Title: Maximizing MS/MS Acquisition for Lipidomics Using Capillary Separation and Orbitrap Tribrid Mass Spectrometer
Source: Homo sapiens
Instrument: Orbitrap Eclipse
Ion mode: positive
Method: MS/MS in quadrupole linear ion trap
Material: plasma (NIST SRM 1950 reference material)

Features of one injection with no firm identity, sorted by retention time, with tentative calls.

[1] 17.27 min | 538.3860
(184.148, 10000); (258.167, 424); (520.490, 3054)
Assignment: Tentative composition C27H57NO7P+. This scan alone may not settle the call. Some main peaks are unassigned, so the spectrum may be mixed.

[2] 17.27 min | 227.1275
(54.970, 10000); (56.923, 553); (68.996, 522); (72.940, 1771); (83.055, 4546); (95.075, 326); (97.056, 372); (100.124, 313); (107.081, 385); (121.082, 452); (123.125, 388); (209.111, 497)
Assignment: Composition C12H19O4+; not identified further. This scan alone may not settle the call. Some main peaks are unassigned, so the spectrum may be mixed.

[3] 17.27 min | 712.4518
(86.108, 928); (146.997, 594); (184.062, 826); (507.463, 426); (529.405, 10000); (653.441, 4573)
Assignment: Tentative composition C36H68NNaO9P+. This ion alone may not settle the call.

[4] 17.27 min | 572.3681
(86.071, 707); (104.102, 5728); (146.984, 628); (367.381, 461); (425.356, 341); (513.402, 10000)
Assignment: Composition C28H56NNaO7P+; not identified further. This ion alone may not settle the call.

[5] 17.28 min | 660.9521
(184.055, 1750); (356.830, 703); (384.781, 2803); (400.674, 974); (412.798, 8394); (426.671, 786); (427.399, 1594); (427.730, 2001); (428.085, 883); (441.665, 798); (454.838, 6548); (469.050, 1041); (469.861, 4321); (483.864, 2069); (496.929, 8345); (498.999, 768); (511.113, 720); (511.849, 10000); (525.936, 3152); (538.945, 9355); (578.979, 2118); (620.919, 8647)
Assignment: Likely inorganic or metal-containing ion. Confidence 0.65.

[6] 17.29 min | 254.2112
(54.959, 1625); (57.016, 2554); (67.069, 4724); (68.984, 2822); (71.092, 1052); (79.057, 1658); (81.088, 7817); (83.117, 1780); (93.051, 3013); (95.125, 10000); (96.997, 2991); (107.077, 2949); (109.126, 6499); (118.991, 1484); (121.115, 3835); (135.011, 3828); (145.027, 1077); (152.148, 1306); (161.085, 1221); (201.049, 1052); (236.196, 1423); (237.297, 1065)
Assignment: Tentative composition C15H28NO2+. Some main peaks are unassigned, so the spectrum may be mixed.

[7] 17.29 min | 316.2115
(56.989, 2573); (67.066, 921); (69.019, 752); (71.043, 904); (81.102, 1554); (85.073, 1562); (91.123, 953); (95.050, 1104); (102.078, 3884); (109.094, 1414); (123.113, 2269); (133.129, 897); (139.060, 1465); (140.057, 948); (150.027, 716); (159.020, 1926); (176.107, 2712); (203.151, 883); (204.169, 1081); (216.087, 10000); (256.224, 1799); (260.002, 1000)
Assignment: Tentative composition C16H30NO5+.

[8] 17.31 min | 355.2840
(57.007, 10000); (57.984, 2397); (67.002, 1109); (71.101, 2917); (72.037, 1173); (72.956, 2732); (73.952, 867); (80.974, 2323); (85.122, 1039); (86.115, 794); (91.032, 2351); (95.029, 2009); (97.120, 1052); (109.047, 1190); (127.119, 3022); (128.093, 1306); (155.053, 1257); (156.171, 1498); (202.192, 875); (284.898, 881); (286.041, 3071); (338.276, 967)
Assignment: Composition C21H39O4+; not identified further. This scan alone may not settle the call. Some main peaks are unassigned, so the spectrum may be mixed.

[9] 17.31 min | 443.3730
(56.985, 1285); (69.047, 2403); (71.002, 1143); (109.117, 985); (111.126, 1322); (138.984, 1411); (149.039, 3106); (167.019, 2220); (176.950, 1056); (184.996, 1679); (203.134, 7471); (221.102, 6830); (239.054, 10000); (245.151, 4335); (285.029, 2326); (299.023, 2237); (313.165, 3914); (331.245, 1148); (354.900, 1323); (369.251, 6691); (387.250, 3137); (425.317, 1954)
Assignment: Unknown.

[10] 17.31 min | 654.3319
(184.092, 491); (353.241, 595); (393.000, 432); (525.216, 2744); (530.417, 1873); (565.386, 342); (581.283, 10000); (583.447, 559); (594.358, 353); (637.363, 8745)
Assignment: Tentative composition C33H54NO8P2+. This scan alone may not settle the call.

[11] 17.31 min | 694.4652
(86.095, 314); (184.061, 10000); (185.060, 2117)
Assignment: Tentative composition C35H69NO10P+. This scan alone may not settle the call.

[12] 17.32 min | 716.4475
(86.023, 675) C3H4NO2+; (184.052, 10000); (185.049, 515); (533.421, 3760); (657.390, 3013)
Assignment: A weak lead: PS 29:0, C35H68NO10P, [M+Na]+. This ion alone may not settle the call. Confidence 0.63.

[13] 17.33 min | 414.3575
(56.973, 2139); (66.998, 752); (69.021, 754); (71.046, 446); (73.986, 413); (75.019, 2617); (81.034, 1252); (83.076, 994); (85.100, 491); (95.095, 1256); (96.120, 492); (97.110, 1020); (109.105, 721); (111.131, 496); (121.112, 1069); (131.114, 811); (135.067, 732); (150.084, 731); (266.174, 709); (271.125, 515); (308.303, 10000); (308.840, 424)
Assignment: Tentative composition C24H48NO4+. Some main peaks are unassigned, so the spectrum may be mixed.

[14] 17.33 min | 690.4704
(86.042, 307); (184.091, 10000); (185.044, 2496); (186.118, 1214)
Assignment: Tentative composition C36H69NO9P+. This scan alone may not settle the call. Some main peaks are unassigned, so the spectrum may be mixed.

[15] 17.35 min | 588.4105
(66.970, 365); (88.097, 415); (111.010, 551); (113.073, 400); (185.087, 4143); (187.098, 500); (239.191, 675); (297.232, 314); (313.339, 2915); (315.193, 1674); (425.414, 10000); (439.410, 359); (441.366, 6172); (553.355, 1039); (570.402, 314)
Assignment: Tentative composition C31H58NO9+. This ion alone may not settle the call. Some main peaks are unassigned, so the spectrum may be mixed.

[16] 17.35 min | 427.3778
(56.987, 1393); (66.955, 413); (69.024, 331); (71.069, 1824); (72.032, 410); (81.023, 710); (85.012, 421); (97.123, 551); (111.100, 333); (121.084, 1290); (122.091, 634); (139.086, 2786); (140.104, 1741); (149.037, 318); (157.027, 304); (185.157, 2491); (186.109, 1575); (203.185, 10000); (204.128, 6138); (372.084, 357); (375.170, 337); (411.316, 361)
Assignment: Composition C26H51O4+; not identified further. This scan alone may not settle the call. Some main peaks are unassigned, so the spectrum may be mixed.

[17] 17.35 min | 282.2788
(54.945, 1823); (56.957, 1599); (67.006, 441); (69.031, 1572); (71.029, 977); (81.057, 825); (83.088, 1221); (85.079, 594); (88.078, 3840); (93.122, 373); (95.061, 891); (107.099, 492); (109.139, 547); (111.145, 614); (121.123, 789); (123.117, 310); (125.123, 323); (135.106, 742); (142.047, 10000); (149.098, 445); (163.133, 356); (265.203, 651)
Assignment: Tentative composition C18H36NO+. Some main peaks are unassigned, so the spectrum may be mixed.

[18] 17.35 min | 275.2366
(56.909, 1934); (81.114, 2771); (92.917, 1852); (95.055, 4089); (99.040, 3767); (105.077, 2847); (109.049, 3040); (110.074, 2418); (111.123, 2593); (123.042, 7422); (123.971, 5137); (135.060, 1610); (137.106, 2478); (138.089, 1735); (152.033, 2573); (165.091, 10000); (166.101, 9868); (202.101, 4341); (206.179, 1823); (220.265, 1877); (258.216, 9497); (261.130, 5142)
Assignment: Not annotated.

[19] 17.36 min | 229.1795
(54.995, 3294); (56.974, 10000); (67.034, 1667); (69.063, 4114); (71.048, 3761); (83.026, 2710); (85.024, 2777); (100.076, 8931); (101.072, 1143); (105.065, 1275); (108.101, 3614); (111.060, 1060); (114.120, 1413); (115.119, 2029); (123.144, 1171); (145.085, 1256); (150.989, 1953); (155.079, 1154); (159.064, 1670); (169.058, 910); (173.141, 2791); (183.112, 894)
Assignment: Unassigned.

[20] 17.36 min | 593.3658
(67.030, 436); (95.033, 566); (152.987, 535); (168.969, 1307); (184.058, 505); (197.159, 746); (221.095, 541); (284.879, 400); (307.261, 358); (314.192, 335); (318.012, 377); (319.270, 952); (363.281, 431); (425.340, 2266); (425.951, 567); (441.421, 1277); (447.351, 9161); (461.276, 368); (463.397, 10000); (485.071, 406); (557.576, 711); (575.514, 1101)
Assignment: Tentative composition C31H54NaO9+. This scan alone may not settle the call.

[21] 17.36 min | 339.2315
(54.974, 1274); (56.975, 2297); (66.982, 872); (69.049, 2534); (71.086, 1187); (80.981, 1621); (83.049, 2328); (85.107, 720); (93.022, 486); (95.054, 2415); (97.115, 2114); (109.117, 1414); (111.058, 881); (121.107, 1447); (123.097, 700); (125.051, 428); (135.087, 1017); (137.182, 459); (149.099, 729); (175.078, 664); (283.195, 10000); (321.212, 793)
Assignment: Tentative composition C23H31O2+. This scan alone may not settle the call. Some main peaks are unassigned, so the spectrum may be mixed.

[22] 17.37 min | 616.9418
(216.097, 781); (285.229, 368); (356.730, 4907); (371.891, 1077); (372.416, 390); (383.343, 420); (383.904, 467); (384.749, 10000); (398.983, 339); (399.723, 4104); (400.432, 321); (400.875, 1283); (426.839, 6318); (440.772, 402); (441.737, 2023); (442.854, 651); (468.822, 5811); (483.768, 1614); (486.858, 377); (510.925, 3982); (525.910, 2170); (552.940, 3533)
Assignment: Likely inorganic or metal-containing ion. Confidence 0.65.
